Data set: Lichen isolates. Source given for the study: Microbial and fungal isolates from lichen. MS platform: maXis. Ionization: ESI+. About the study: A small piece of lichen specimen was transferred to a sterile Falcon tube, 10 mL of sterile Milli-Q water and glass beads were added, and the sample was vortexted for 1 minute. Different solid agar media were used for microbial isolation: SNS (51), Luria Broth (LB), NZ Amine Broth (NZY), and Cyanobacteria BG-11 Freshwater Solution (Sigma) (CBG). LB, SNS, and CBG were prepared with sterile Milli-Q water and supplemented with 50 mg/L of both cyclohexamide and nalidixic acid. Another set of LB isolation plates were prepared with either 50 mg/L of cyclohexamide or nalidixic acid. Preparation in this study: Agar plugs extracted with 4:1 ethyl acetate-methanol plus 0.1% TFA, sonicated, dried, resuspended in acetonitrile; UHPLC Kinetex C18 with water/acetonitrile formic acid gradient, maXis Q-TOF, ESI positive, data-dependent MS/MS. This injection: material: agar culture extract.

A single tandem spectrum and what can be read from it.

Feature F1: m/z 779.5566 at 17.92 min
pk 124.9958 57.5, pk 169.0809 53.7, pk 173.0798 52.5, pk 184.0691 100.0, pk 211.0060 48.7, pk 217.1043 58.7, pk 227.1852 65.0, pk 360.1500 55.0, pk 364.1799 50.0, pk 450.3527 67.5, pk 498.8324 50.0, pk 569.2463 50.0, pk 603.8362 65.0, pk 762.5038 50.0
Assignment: Tentatively the lipid PS 34:1 (C40H76NO10P, [M+NH4]+).
